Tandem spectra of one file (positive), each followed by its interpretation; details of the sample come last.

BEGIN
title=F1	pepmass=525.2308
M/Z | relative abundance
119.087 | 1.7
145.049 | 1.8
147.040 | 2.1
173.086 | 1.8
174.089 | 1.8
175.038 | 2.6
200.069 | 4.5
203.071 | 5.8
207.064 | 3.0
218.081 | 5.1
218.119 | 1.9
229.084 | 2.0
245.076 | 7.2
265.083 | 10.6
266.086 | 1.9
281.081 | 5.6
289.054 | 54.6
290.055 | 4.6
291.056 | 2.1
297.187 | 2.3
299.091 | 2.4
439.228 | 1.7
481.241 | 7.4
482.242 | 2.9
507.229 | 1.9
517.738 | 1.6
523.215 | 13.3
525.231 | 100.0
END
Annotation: Best ion formula, uncertain: C24H38NaO11+. Confidence 0.86. RT 2.7 min.
Annotated peaks: m/z 525.231 C24H38NaO11+ (precursor) | m/z 481.241 C23H38NaO9+ loss of CO2 | m/z 281.081 C17H13O4+ | m/z 207.064 C9H12NaO4+ | m/z 203.071 C12H11O3+ | m/z 175.038 C10H7O3+

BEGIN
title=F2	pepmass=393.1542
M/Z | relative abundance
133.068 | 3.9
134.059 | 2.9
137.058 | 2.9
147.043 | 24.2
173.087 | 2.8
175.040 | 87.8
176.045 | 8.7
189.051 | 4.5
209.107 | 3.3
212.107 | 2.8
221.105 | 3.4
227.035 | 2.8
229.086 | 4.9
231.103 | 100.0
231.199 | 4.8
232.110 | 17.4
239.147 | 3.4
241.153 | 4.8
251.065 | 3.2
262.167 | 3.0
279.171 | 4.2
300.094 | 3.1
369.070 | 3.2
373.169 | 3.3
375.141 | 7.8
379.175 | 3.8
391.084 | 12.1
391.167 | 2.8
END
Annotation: Likely formula C20H24O8 ([M+H]+, ion C20H25O8+). A better scan would help confirm this. Confidence 0.76. RT 2.8 min.
Annotated peaks: m/z 232.110 C14H16O3+• | m/z 231.103 C14H15O3+ loss of C6H10O5 | m/z 229.086 C14H13O3+ loss of C6H12O5 | m/z 175.040 C10H7O3+
Candidates for C20H24O8 [M+H]+, with the chance of each: CC(C)=CCc1c(OC2(O)C(CO)OCC(O)C2O)ccc2ccc(=O)oc12: 0.07 | CC(C)=CCc1cc2ccc(=O)oc2cc1OC1OC(CO)C(O)C(O)C1O: 0.05 | C=C(C)CCc1cc2ccc(=O)oc2cc1OC1OC(CO)C(O)C(O)C1O: 0.03 | CC(C)=CCc1c(OC2OC(CO)C(O)C(O)C2O)ccc2ccc(=O)oc12: 0.03 | CC(C)=CCc1ccc2oc(=O)c(OC3OC(CO)C(O)C(O)C3O)cc2c1: 0.03 | other: 0.79

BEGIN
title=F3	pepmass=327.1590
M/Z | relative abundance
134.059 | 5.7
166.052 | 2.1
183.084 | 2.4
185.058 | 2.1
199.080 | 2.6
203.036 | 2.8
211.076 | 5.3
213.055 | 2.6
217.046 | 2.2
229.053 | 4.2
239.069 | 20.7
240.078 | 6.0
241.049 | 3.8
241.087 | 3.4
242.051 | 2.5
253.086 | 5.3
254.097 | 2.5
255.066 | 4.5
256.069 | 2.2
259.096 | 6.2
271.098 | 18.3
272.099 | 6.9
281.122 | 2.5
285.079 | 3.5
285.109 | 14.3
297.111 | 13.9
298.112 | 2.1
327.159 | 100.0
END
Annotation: Likely formula C20H22O4 ([M+H]+, ion C20H23O4+). RT 2.7 min.

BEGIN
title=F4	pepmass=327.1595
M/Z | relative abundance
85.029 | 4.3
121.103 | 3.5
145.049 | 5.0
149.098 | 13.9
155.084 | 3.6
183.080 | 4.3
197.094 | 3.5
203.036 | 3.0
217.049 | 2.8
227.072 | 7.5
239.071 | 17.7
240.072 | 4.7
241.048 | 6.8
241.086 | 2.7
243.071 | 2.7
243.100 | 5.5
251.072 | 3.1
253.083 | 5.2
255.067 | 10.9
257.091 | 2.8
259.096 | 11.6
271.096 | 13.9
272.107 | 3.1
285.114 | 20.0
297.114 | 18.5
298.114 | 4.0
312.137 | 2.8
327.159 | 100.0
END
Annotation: Ion formula C20H23O4+; adduct and structure open. A better scan would help confirm this. RT 2.7 min.

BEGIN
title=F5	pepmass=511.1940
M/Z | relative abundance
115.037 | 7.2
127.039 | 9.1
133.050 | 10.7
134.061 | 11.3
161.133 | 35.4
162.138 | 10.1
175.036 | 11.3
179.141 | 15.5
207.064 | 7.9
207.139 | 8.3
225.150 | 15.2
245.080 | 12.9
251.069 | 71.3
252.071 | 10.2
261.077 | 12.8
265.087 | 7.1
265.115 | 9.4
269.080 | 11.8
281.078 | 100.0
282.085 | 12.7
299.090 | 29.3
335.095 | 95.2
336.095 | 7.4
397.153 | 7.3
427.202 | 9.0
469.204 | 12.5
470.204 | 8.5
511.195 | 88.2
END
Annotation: Best ion formula, uncertain: C26H32NaO9+. Confidence 0.81. RT 2.6 min.
Annotated peaks: m/z 511.195 C26H32NaO9+ (precursor) | m/z 282.085 C15H15NaO4+• | m/z 281.078 C15H14NaO4+ | m/z 269.080 C16H13O4+ | m/z 265.087 C17H13O3+ | m/z 261.077 C14H13O5+ | m/z 251.069 C14H12NaO3+ | m/z 245.080 C14H13O4+ | m/z 225.150 C13H21O3+ | m/z 207.139 C13H19O2+ | m/z 207.064 C11H11O4+ | m/z 179.141 C10H20NaO+ | m/z 175.036 C8H8NaO3+ | m/z 161.133 C12H17+ | m/z 133.050 C5H9O4+ | m/z 127.039 C6H7O3+ | m/z 115.037 C3H8NaO3+

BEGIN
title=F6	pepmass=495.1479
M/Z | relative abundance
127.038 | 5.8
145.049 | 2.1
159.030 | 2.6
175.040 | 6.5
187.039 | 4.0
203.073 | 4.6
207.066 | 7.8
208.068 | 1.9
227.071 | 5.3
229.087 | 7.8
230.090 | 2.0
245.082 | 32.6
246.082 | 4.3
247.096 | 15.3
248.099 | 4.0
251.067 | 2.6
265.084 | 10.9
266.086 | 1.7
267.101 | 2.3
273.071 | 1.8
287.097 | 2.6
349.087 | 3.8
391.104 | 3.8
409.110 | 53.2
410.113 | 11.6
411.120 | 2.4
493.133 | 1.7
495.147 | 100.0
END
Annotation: Tentatively COc1cc(C=CC(=O)OCC2OC(OC(C)(C)C(=O)O)C(O)C(O)C2O)cc(OC)c1O or a related isomer (C21H28O12, [M+Na]+). Confidence 0.70. RT 2.8 min.
Annotated peaks: m/z 495.147 C21H28NaO12+ (precursor) | m/z 409.110 C17H22NaO10+ loss of C4H6O2 | m/z 391.104 C19H19O9+ loss of C2H9NaO3 | m/z 287.097 C9H19O10+ | m/z 267.101 C17H15O3+ | m/z 265.084 C15H14NaO3+ | m/z 251.067 C14H12NaO3+ | m/z 247.096 C14H15O4+ | m/z 245.082 C14H13O4+ | m/z 229.087 C14H13O3+ | m/z 227.071 C14H11O3+ | m/z 207.066 C11H11O4+ | m/z 187.039 C11H7O3+ | m/z 175.040 C10H7O3+ | m/z 145.049 C6H9O4+ | m/z 127.038 C6H7O3+
Candidates for C21H28O12 [M+Na]+, with the chance of each: COc1cc(C=CC(=O)OCC2OC(OC(C)(C)C(=O)O)C(O)C(O)C2O)cc(OC)c1O: 0.70 | other: 0.30

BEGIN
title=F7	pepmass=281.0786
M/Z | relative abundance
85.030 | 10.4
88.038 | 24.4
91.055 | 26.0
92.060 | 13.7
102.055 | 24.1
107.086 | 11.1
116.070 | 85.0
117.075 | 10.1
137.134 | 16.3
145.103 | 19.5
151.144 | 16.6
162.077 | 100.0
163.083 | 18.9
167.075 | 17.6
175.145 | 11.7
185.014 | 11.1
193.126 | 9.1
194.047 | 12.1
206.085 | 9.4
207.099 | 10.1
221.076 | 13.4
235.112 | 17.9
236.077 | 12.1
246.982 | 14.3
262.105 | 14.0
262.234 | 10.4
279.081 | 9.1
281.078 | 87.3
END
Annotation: Best ion formula, uncertain: C15H14NaO4+. Much of the strong signal is not assigned to this ion. RT 2.8 min.

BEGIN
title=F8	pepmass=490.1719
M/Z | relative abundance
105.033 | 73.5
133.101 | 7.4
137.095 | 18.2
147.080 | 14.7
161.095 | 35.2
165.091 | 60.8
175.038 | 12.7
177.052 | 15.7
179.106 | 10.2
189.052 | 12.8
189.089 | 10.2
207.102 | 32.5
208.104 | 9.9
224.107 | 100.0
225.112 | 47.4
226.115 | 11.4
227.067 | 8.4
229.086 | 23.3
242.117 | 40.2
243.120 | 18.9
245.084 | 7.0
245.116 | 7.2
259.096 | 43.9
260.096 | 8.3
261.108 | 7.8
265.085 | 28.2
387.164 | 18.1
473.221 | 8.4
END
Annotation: Likely formula C24H27NO10 ([M+H]+, ion C24H28NO10+). A better scan would help confirm this. Confidence 0.72. RT 3.0 min.
Annotated peaks: m/z 265.085 C17H13O3+ | m/z 260.096 C7H18NO9+ | m/z 259.096 C15H15O4+ | m/z 245.116 C15H17O3+ | m/z 242.117 C15H16NO2+ | m/z 229.086 C14H13O3+ | m/z 224.107 C15H14NO+ | m/z 207.102 C12H15O3+ | m/z 179.106 C11H15O2+ | m/z 175.038 C10H7O3+ | m/z 165.091 C10H13O2+ | m/z 161.095 C11H13O+ | m/z 147.080 C10H11O+ | m/z 133.101 C10H13+ | m/z 105.033 C7H5O+
Candidates for C24H27NO10 [M+H]+, with the chance of each: O=C(O)CC(=O)OCC1OC(OC(CNC(=O)c2ccccc2)c2ccccc2)C(O)C(O)C1O (in silico): 0.14 | other: 0.86

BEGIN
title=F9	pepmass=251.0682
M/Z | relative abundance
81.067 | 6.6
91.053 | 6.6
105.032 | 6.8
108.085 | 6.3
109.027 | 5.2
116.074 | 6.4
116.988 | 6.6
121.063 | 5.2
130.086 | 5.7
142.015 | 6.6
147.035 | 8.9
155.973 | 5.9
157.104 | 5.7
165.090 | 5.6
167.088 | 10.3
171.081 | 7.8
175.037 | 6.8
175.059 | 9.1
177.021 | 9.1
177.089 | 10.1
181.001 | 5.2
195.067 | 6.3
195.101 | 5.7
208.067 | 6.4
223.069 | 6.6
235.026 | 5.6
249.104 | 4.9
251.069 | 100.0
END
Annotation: Ion formula C14H12NaO3+; adduct and structure open. Another ion of the same compound would help confirm this. RT 2.6 min.

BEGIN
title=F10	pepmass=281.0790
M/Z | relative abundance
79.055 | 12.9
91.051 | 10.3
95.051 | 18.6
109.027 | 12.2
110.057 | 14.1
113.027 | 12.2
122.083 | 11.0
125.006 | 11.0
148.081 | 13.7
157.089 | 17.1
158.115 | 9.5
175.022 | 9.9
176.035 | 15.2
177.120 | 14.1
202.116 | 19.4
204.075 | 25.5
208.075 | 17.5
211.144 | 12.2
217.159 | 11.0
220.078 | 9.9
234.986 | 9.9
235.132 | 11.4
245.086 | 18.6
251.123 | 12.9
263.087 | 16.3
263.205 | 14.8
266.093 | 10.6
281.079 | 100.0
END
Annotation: Best ion formula, uncertain: C15H14NaO4+. RT 2.6 min.

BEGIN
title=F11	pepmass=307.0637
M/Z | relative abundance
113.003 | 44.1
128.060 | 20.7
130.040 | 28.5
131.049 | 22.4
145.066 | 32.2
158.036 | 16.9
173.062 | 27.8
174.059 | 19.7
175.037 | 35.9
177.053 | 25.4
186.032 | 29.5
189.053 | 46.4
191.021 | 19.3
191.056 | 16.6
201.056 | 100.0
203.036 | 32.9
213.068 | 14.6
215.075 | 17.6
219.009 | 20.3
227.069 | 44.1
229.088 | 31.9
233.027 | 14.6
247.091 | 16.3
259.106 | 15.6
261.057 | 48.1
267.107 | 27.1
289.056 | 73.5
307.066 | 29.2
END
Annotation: Ion formula C15H15O5S+; adduct and structure open. A better scan would help confirm this. RT 2.9 min.

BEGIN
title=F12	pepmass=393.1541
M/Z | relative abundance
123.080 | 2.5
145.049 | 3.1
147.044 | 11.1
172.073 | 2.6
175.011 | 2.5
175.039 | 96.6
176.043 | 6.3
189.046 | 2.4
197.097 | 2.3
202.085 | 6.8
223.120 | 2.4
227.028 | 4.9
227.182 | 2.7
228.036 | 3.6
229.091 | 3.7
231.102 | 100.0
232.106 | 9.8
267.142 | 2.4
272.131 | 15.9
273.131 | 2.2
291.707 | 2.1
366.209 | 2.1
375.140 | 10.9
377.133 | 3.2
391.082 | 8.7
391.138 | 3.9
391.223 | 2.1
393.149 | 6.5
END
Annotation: Likely formula C20H24O8 ([M+H]+, ion C20H25O8+). Likely class: Coumarins and derivatives. Confidence 0.89. RT 2.8 min.
Annotated peaks: m/z 231.102 C14H15O3+ loss of C6H10O5 | m/z 175.039 C10H7O3+ | m/z 147.044 C9H7O2+
Candidates for C20H24O8 [M+H]+, with the chance of each: CC(C)=CCc1cc2ccc(=O)oc2cc1OC1OC(CO)C(O)C(O)C1O: 0.14 | CC(C)=CCc1c(OC2(O)C(CO)OCC(O)C2O)ccc2ccc(=O)oc12: 0.07 | CC(C)=CCc1ccc2oc(=O)c(OC3OC(CO)C(O)C(O)C3O)cc2c1: 0.05 | CC(C)=CCc1c(OC2OC(CO)C(O)C(O)C2O)ccc2ccc(=O)oc12: 0.04 | other: 0.70

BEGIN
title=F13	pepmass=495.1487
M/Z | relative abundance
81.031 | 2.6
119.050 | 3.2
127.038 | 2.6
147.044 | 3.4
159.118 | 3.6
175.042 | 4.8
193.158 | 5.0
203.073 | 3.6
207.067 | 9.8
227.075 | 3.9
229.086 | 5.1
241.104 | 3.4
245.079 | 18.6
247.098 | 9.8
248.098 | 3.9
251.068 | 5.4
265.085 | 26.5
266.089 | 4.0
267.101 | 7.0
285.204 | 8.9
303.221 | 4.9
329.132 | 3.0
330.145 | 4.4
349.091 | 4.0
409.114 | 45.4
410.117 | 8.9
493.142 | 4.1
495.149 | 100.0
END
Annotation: Best ion formula, uncertain: C21H28NaO12+. A better scan would help confirm this. Confidence 0.78. RT 2.7 min.
Annotated peaks: m/z 409.114 C19H21O10+ loss of C2H7NaO2 | m/z 349.091 C17H17O8+ loss of C4H11NaO4 | m/z 267.101 C17H15O3+ | m/z 251.068 C14H12NaO3+ | m/z 247.098 C14H15O4+ | m/z 245.079 C12H14NaO4+ | m/z 241.104 C10H18NaO5+ | m/z 229.086 C14H13O3+ | m/z 227.075 C7H15O8+ | m/z 193.158 C13H21O+ | m/z 159.118 C12H15+ | m/z 147.044 C9H7O2+ | m/z 127.038 C6H7O3+ | m/z 119.050 C8H7O+ | m/z 81.031 C3H6NaO+
Candidates for C21H28O12 [M+Na]+, with the chance of each: COc1cc(C=CC(=O)OCC2OC(OC(C)(C)C(=O)O)C(O)C(O)C2O)cc(OC)c1O: 0.14 | other: 0.86

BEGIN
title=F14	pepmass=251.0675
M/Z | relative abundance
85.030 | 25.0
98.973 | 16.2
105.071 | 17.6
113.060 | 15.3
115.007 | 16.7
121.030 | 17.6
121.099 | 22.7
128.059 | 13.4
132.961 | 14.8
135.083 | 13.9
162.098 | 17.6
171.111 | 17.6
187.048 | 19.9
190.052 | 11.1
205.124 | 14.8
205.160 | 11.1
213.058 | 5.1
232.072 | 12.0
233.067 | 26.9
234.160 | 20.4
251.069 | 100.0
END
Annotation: Losses from the precursor: SO3 to 171.111. Small ions: 113.060 C6H9O2+. RT 2.9 min.

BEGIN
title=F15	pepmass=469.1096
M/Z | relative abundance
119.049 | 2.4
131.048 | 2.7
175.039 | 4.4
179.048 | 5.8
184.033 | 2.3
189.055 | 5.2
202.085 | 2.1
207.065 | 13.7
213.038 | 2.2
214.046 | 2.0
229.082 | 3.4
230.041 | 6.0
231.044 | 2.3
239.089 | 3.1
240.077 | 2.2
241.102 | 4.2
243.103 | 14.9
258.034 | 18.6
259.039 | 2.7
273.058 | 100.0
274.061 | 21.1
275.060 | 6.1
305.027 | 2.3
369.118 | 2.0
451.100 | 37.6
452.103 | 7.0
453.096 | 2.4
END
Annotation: Formula candidates: C26H15F2N4O3+, score 0.23. Losses from the precursor: H2O to 451.100. RT 2.8 min.

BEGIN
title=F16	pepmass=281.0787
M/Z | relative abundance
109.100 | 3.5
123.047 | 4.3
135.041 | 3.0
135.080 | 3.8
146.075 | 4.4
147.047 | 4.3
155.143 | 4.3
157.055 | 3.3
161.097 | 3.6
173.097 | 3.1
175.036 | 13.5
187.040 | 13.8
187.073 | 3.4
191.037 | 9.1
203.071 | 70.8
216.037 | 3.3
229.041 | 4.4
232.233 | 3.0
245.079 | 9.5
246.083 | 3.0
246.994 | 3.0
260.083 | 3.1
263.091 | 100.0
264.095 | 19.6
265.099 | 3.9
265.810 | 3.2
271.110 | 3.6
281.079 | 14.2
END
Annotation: Best ion formula, uncertain: C15H14NaO4+. A better scan would help confirm this. Much of the strong signal is not assigned to this ion. RT 2.7 min.

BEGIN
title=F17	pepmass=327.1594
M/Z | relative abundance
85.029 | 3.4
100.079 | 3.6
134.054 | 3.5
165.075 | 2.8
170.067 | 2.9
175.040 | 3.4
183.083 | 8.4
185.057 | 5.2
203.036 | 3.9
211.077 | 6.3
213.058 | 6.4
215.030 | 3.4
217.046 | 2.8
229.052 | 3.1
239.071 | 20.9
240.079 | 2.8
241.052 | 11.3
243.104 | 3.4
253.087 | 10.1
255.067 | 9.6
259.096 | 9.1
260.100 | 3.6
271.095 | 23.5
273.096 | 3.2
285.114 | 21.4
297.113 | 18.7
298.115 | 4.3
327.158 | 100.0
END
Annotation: Ion formula C20H23O4+; adduct and structure open. A better scan would help confirm this. RT 2.6 min.

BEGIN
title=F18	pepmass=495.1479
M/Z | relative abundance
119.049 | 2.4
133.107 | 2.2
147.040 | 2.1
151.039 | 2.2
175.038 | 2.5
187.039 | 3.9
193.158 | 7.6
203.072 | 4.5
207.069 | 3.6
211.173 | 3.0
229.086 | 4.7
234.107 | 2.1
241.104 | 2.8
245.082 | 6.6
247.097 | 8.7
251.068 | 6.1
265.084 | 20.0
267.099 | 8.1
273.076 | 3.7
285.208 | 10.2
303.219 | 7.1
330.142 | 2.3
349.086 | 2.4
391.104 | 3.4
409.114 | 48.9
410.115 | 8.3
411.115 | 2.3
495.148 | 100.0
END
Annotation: Best ion formula, uncertain: C21H28NaO12+. A better scan would help confirm this. Confidence 0.78. RT 2.7 min.
Annotated peaks: m/z 495.148 C21H28NaO12+ (precursor) | m/z 409.114 C19H21O10+ loss of C2H7NaO2 | m/z 391.104 C19H19O9+ loss of C2H9NaO3 | m/z 273.076 C15H13O5+ | m/z 267.099 C15H16NaO3+ | m/z 265.084 C15H14NaO3+ | m/z 251.068 C14H12NaO3+ | m/z 247.097 C14H15O4+ | m/z 245.082 C14H13O4+ | m/z 241.104 C10H18NaO5+ | m/z 229.086 C14H13O3+ | m/z 193.158 C13H21O+ | m/z 187.039 C11H7O3+ | m/z 175.038 C10H7O3+ | m/z 151.039 C8H7O3+ | m/z 119.049 C8H7O+
Candidates for C21H28O12 [M+Na]+, with the chance of each: COc1cc(C=CC(=O)OCC2OC(OC(C)(C)C(=O)O)C(O)C(O)C2O)cc(OC)c1O: 0.14 | other: 0.86

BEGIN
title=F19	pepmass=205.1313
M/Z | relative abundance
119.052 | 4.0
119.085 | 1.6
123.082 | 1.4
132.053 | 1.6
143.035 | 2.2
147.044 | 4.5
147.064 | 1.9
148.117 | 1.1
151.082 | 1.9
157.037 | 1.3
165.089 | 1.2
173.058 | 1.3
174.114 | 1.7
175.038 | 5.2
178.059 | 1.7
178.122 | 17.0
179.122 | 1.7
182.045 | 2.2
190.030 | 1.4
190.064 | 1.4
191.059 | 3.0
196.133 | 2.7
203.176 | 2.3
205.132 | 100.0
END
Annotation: Ion formula C10H18N2NaO+; adduct and structure open. A better scan would help confirm this. RT 2.8 min.

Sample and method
Organism: Citrus sinensis
Mass spectrometer: maXis 4G
Preparation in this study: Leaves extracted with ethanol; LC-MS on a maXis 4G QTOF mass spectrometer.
Extract: ethanol
Material: leaf
Method: maXis 4G LC-MS
Dataset: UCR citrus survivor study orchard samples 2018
